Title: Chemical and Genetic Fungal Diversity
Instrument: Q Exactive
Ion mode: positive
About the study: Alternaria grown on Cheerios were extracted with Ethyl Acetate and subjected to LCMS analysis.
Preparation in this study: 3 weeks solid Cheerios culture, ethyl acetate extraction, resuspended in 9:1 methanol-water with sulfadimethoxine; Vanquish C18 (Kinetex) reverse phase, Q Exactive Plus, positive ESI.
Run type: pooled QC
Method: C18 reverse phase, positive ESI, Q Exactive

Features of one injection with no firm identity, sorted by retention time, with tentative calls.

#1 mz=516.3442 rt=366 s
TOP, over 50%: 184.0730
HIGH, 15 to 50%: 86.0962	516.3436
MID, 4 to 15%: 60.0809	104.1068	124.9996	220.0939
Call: Tentative composition C27H51NO6P+. (p = 0.82).
Candidates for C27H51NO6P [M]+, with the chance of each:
- CIML B, CC1CCCCCCCCCCCCCC=CC(OP(=O)(O)OCC[N+](C)(C)C)C=CC=C(O)O1, p=18%
- not listed, p=82%
Peaks:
- 516.3436: C27H51NO6P+ precursor
- 184.0730: C5H15NO4P+
- 124.9996: C2H6O4P+
- 104.1068: C5H14NO+
- 86.0962: C5H12N+
- 60.0809: C3H10N+

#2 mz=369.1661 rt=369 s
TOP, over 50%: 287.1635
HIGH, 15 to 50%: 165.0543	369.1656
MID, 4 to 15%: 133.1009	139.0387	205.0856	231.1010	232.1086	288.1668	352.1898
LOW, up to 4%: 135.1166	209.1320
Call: Ion C20H26NaO5+, likely [M+Na]+ of C20H26O5; structure open. (p = 0.81).
Candidates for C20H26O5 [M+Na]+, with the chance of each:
- COc1cc(C2C(C)C=CC3CCCCC32)oc(=O)c1COC(C)=O (in silico), p=9%
- CC=CC=CCCCCC=Cc1cc(OC)c(COC(C)=O)c(=O)o1 (in silico), p=3%
- not listed, p=88%
Peaks:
- 369.1656: C20H26NaO5+ precursor
- 287.1635: C18H23O3+
- 231.1010: C14H15O3+
- 205.0856: C12H13O3+
- 165.0543: C9H9O3+
- 139.0387: C7H7O3+
- 133.1009: C10H13+

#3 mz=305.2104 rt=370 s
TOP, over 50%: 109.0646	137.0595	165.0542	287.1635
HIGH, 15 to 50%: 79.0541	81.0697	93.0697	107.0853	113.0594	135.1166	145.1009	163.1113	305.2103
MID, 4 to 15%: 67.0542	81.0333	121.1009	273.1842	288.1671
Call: Composition C19H29O3+; not identified further. (p = 1.00).
Peaks:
- 305.2103: C19H29O3+ precursor
- 273.1842: C18H25O2+
- 165.0542: C9H9O3+
- 163.1113: C11H15O+
- 145.1009: C11H13+
- 137.0595: C8H9O2+
- 135.1166: C10H15+
- 121.1009: C9H13+
- 113.0594: C6H9O2+
- 109.0646: C7H9O+
- 107.0853: C8H11+
- 93.0697: C7H9+
- 81.0697: C6H9+
- 81.0333: C5H5O+
- 79.0541: C6H7+
- 67.0542: C5H7+

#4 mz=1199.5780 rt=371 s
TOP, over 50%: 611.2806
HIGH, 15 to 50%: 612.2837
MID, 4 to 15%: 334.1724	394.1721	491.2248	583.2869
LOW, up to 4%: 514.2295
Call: Composition C66H80N8NaO12+; not identified further. This ion alone may not settle the call. Much of the strong signal is not assigned to this ion.

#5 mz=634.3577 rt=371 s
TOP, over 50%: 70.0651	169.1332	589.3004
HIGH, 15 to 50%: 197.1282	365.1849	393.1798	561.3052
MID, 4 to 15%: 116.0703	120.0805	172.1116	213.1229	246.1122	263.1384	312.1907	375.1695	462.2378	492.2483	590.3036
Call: Tentative composition C35H48N5O6+. (p = 0.51).
Peaks:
- 589.3004: C33H41N4O6+
- 561.3052: C32H41N4O5+
- 492.2483: C28H34N3O5+
- 462.2378: C27H32N3O4+
- 393.1798: C23H25N2O4+
- 375.1695: C23H23N2O3+
- 365.1849: C22H25N2O3+
- 312.1907: C15H26N3O4+
- 263.1384: C14H19N2O3+
- 246.1122: C14H16NO3+
- 213.1229: C10H17N2O3+
- 197.1282: C10H17N2O2+
- 172.1116: C12H14N+
- 169.1332: C9H17N2O+
- 120.0805: C8H10N+
- 116.0703: C5H10NO2+
- 70.0651: C4H8N+

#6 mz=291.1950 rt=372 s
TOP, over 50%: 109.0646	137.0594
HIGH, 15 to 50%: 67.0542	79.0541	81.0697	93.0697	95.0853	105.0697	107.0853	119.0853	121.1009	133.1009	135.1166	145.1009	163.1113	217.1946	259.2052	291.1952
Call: Tentatively the lipid FA 18:5;O (C18H26O3, [M+H]+). (p = 0.54).
Peaks:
- 291.1952: C18H27O3+ precursor
- 217.1946: C16H25+
- 163.1113: C11H15O+
- 145.1009: C11H13+
- 137.0594: C8H9O2+
- 135.1166: C10H15+
- 133.1009: C10H13+
- 121.1009: C9H13+
- 119.0853: C9H11+
- 109.0646: C7H9O+
- 107.0853: C8H11+
- 105.0697: C8H9+
- 95.0853: C7H11+
- 93.0697: C7H9+
- 81.0697: C6H9+
- 79.0541: C6H7+
- 67.0542: C5H7+

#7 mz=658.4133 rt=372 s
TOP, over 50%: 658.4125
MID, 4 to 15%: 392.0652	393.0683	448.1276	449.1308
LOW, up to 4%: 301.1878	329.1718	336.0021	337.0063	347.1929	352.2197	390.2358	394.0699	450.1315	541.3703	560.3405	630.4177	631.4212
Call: Composition C33H57N5NaO7+; not identified further. This ion alone may not settle the call.

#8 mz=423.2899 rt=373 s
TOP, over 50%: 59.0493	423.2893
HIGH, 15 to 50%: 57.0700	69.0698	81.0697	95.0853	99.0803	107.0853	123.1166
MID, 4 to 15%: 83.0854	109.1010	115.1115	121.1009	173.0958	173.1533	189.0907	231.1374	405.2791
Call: Tentative composition C28H39O3+. (p = 0.83).
Peaks:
- 423.2893: C28H39O3+ precursor
- 405.2791: C28H37O2+
- 231.1374: C15H19O2+
- 189.0907: C12H13O2+
- 173.1533: C10H21O2+
- 173.0958: C12H13O+
- 123.1166: C9H15+
- 121.1009: C9H13+
- 115.1115: C7H15O+
- 109.1010: C8H13+
- 107.0853: C8H11+
- 99.0803: C6H11O+
- 95.0853: C7H11+
- 83.0854: C6H11+
- 81.0697: C6H9+
- 69.0698: C5H9+
- 59.0493: C3H7O+
- 57.0700: C4H9+
